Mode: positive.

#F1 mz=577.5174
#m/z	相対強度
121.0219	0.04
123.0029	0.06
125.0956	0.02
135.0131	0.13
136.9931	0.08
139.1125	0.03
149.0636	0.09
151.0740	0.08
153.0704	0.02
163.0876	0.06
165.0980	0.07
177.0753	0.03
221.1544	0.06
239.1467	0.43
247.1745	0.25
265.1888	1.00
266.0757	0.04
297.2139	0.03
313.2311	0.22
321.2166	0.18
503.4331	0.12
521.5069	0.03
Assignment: Composition C37H69O4+; not identified further. This scan alone may not settle the call. Some main peaks are unassigned, so the spectrum may be mixed. Elutes at 28.1 min.

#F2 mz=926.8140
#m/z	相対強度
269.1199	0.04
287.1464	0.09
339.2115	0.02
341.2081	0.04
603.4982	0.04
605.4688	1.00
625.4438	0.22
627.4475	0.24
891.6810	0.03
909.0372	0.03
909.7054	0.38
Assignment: Tentative composition C59H108NO6+. This scan alone may not settle the call. Elutes at 28.1 min.

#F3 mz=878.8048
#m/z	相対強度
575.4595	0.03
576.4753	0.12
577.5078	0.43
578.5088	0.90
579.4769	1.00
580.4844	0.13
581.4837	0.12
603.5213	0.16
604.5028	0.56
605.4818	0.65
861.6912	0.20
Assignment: Tentative composition C55H106NO6+. The selected precursor is its M+2 isotope peak. Elutes at 28.2 min.

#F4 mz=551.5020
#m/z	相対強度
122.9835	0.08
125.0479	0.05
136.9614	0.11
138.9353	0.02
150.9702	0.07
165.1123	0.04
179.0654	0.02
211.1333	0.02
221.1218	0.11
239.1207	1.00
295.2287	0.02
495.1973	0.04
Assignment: Composition C35H67O4+; not identified further. This scan alone may not settle the call. Some main peaks are unassigned, so the spectrum may be mixed. Elutes at 28.1 min.

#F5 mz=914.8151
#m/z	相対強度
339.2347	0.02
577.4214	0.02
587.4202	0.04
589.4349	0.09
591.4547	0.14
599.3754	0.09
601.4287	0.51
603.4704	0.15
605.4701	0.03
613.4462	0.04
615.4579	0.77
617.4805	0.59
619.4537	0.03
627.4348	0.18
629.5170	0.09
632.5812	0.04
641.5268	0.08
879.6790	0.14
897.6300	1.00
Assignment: Tentative composition C58H108NO6+. Some main peaks are unassigned, so the spectrum may be mixed. Elutes at 28.0 min.

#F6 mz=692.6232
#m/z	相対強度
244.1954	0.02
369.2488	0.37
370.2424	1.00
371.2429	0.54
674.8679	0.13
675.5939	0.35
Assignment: Tentative composition C47H80NO2+. The selected precursor is its M+2 isotope peak. Elutes at 28.0 min.

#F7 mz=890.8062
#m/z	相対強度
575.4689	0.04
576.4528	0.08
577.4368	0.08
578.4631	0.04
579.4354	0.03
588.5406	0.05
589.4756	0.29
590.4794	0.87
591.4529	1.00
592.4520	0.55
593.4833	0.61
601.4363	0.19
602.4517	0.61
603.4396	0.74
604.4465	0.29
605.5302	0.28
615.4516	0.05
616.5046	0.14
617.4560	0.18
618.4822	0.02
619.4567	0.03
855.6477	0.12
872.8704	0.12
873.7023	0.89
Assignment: Tentative composition C56H106NO6+. The selected precursor is its M+2 isotope peak. Elutes at 27.9 min.

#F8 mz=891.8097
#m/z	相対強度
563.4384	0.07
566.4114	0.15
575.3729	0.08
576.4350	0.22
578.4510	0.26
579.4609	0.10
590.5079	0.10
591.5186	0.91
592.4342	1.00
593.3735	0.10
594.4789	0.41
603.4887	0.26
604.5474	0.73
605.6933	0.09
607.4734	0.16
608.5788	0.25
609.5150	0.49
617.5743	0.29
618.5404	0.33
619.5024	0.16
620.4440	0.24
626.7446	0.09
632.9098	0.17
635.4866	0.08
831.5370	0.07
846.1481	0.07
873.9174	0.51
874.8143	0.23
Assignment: Tentative composition C55H107N2O6+. This ion alone may not settle the call. Elutes at 28.1 min.

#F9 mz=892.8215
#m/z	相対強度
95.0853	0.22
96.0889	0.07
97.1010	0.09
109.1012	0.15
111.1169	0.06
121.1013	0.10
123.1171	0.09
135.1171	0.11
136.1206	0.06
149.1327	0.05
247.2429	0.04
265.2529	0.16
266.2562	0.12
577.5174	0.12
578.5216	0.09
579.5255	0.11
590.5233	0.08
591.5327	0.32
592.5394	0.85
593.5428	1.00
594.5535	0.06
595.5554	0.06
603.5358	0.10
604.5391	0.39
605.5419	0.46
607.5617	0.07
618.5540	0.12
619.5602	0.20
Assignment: Tentative composition C56H108NO6+. The selected precursor is its M+2 isotope peak. Elutes at 28.4 min.

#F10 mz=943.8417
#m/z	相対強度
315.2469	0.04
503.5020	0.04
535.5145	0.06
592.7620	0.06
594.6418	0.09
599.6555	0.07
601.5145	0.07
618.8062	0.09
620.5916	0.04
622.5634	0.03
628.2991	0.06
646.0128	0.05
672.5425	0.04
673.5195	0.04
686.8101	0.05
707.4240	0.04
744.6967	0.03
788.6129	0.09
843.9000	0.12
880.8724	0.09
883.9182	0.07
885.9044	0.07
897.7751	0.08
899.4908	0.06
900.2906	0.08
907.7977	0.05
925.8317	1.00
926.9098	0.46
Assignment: Tentative composition C59H111N2O6+. This ion alone may not settle the call. Elutes at 28.1 min.
Peak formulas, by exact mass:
- m/z 601.5145 C34H69N2O6+
- m/z 925.8317 C59H109N2O5+ (loss of H2O)

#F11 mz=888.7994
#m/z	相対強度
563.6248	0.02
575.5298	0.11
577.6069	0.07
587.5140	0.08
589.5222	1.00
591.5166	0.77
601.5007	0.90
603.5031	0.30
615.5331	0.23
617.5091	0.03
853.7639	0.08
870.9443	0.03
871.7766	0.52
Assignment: Composition C56H106NO6+; not identified further. Elutes at 28.0 min.

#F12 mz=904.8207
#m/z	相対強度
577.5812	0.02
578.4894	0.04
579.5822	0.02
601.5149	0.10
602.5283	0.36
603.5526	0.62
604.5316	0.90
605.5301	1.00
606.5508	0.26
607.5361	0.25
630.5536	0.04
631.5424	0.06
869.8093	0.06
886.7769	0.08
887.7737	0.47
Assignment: Tentative composition C57H108NO6+. The selected precursor is its M+2 isotope peak. Elutes at 28.2 min.

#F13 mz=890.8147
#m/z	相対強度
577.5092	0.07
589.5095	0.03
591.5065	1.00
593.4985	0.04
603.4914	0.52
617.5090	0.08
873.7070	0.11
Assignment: Composition C56H108NO6+; not identified further. Some main peaks are unassigned, so the spectrum may be mixed. Elutes at 28.3 min.

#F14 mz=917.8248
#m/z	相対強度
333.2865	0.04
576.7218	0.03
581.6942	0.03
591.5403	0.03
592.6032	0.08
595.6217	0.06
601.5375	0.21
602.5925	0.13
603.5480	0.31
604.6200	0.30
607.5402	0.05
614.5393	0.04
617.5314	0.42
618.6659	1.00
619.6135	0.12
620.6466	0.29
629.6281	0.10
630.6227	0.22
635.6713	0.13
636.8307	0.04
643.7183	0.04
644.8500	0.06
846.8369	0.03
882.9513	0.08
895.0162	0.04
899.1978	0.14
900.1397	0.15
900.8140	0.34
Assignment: Tentative composition C57H109N2O6+. This ion alone may not settle the call. Elutes at 28.2 min.

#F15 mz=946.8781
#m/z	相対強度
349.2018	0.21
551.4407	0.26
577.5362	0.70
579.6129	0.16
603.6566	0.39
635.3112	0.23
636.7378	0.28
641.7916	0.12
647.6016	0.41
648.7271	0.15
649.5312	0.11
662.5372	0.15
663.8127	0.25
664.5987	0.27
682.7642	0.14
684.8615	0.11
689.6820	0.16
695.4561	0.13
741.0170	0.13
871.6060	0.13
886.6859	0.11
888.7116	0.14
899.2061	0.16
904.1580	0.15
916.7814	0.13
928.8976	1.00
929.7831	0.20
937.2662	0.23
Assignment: Tentative composition C60H116NO6+. Elutes at 28.2 min.

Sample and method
MS platform: LTQ Velos ETD
Method: LC-MS/MS lipidomics positive mode
Run type: pooled QC
Study: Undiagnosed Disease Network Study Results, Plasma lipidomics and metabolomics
